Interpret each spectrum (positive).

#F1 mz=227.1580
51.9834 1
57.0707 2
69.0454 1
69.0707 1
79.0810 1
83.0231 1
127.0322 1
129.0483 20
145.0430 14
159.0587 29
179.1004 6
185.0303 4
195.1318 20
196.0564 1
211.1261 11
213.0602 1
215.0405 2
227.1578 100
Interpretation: Precursor loses CH4O to 195.1318. Small ions: 57.0707 C4H9+. No confident formula. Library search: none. Eluted at 1235 s.

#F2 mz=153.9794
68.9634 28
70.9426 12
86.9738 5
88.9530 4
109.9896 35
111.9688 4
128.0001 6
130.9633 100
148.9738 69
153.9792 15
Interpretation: Likely inorganic or metal-containing ion. Eluted at 1245 s.

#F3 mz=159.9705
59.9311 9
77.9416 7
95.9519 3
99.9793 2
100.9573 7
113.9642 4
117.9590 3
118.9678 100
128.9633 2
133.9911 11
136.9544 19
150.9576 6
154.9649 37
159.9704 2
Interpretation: Likely inorganic or metal-containing ion. Eluted at 1244 s.

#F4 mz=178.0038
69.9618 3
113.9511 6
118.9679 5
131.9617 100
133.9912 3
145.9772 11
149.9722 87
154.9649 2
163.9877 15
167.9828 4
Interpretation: Precursor loses C2H4 to 149.9722, CH4O to 145.9772, C2H6O to 131.9617. No confident formula. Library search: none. Eluted at 1245 s.

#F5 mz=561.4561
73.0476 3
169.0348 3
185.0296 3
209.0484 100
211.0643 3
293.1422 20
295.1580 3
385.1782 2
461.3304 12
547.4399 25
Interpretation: Formula candidates: C32H65O5S+ (score 0.18, explains 78%); C34H62N2O2P+ (score 0.11, explains 73%). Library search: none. Eluted at 1233 s.

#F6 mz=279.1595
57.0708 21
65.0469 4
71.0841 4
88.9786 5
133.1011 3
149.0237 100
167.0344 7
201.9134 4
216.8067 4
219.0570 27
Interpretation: [M+H]+ of C16H22O4; probably Dibutyl phthalate, CCCCOC(=O)c1ccccc1C(=O)OCCCC or a near isomer. Likely class: Benzene and substituted derivatives. Eluted at 1232 s.
Assigned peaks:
- 57.0708: C4H9+
- 149.0237: C8H5O3+
- 167.0344: C8H7O4+
Ranked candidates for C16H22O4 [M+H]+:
- Dibutyl phthalate, CCCCOC(=O)c1ccccc1C(=O)OCCCC (80%)
- Diisobutyl phthalate, CC(C)COC(=O)c1ccccc1C(=O)OCC(C)C (6%)
- none of these (14%)

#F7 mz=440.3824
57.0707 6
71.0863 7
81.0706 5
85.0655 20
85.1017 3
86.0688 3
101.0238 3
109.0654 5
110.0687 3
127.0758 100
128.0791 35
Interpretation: Small ions: 127.0758 C7H11O2+, 109.0654 C7H9O+, 85.0655 C5H9O+, 71.0863 C5H11+, 57.0707 C4H9+. No confident formula. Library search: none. Eluted at 1229 s.

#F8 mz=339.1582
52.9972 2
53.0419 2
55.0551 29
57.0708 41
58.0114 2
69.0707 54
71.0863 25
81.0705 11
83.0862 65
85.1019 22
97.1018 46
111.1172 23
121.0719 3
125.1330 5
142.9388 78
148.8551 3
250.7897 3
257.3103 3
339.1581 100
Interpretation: Small ions: 125.1330 C9H17+, 111.1172 C8H15+, 97.1018 C7H13+, 85.1019 C6H13+, 83.0862 C6H11+, 81.0705 C6H9+, 71.0863 C5H11+, 69.0707 C5H9+. No confident formula. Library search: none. Eluted at 1230 s.

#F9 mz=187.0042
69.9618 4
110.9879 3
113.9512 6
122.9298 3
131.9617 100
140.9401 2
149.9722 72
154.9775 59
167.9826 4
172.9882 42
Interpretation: Likely inorganic or metal-containing ion. Eluted at 1245 s.

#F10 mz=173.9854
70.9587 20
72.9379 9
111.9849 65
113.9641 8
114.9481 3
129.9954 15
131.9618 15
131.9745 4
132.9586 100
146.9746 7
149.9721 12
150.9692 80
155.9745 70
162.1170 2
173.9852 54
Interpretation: Likely inorganic or metal-containing ion. Eluted at 1241 s.

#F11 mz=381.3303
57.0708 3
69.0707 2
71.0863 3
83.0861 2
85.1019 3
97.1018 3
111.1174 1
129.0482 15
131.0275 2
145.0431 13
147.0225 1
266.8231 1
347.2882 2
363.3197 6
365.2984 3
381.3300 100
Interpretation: Precursor loses H2O to 363.3197. Small ions: 97.1018 C7H13+, 85.1019 C6H13+, 83.0861 C6H11+, 71.0863 C5H11+, 69.0707 C5H9+, 57.0708 C4H9+. No confident formula. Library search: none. Eluted at 1229 s.

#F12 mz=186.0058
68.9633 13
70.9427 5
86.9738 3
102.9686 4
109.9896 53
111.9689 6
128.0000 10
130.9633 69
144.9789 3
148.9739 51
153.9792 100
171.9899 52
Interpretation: Likely inorganic or metal-containing ion. Eluted at 1246 s.

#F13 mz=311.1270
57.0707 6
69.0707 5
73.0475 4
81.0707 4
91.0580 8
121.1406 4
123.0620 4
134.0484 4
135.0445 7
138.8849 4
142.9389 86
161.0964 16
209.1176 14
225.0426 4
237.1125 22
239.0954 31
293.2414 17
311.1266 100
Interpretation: Small ions: 81.0707 C6H9+, 69.0707 C5H9+, 57.0707 C4H9+. No confident formula. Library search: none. Eluted at 1235 s.

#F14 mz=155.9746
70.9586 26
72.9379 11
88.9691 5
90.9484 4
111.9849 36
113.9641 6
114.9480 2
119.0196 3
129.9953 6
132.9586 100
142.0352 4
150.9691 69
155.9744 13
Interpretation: Likely inorganic or metal-containing ion. Eluted at 1236 s.

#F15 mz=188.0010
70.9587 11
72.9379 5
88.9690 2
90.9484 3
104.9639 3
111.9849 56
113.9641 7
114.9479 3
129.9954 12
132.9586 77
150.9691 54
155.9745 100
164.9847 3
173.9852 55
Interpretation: Likely inorganic or metal-containing ion. Eluted at 1236 s.

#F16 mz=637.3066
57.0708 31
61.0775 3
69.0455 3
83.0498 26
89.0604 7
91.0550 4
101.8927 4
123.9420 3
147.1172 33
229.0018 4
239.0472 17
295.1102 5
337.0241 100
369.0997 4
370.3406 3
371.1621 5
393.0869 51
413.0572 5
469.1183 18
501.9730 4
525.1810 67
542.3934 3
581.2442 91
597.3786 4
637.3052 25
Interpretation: [M+H]+ of C33H50O8P2; best candidate, uncertain: CC(C)(C)c1ccc(OP2(=O)OCC3(CO2)COP(=O)(Oc2ccc(C(C)(C)C)cc2C(C)(C)C)OC3)c(C(C)(C)C)c1. Likely class: Organic phosphoric acids and derivatives. Eluted at 1234 s.
Assigned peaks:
- 57.0708: C4H9+
- 83.0498: C5H7O+
- 147.1172: C11H15+
- 239.0472: C11H12O4P+
- 295.1102: C15H20O4P+
- 337.0241: C11H15O8P2+
- 393.0869: C15H23O8P2+
- 413.0572: C17H19O8P2+
- 469.1183: C21H27O8P2+
- 525.1810: C25H35O8P2+
- 581.2442: C29H43O8P2+
- 637.3052: precursor
Ranked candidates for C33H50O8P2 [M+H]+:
- CC(C)(C)c1ccc(OP2(=O)OCC3(CO2)COP(=O)(Oc2ccc(C(C)(C)C)cc2C(C)(C)C)OC3)c(C(C)(C)C)c1 (65%)
- none of these (35%)

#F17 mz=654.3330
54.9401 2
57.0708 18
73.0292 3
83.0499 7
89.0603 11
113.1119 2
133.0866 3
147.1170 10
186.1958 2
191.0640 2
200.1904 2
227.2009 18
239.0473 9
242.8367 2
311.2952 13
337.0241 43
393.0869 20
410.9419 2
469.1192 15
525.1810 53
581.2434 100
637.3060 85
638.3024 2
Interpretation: [M+NH4]+ of C33H50O8P2; best candidate, uncertain: CC(C)(C)c1ccc(OP2(=O)OCC3(CO2)COP(=O)(Oc2ccc(C(C)(C)C)cc2C(C)(C)C)OC3)c(C(C)(C)C)c1. Likely class: Organic phosphoric acids and derivatives. Eluted at 1233 s.
Assigned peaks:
- 57.0708: C4H9+
- 83.0499: C5H7O+
- 147.1170: C11H15+
- 227.2009: C14H27O2+
- 239.0473: C11H12O4P+
- 311.2952: C20H39O2+
- 337.0241: C11H15O8P2+
- 393.0869: C15H23O8P2+
- 469.1192: C21H27O8P2+
- 525.1810: C25H35O8P2+
- 581.2434: C29H43O8P2+
- 637.3060: C33H51O8P2+
Ranked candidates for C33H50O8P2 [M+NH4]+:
- CC(C)(C)c1ccc(OP2(=O)OCC3(CO2)COP(=O)(Oc2ccc(C(C)(C)C)cc2C(C)(C)C)OC3)c(C(C)(C)C)c1 (65%)
- none of these (35%)

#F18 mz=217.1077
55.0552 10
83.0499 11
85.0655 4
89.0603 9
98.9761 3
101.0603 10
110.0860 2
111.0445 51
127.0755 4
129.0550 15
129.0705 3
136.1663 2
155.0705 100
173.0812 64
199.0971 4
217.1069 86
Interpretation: [M+H]+ of C10H16O5; best candidate, uncertain: Lactone G (AA-DEG), O=C1CCCCC(=O)OCCOCCO1. Eluted at 1243 s.
Assigned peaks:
- 55.0552: C4H7+
- 83.0499: C5H7O+
- 85.0655: C5H9O+
- 89.0603: C4H9O2+
- 101.0603: C5H9O2+
- 111.0445: C6H7O2+
- 129.0550: C6H9O3+
- 155.0705: C8H11O3+
- 173.0812: C8H13O4+
- 199.0971: C10H15O4+
- 217.1069: precursor
Ranked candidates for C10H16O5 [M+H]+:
- Lactone G (AA-DEG), O=C1CCCCC(=O)OCCOCCO1 (62%)
- none of these (38%)

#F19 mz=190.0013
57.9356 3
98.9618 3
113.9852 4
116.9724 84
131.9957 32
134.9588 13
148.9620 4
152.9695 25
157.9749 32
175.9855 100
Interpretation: Likely inorganic or metal-containing ion. Eluted at 1235 s.

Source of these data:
Mass spectrometer: Q Exactive
Run type: blank
Study: Tiny Earth JGI strains Batch 1
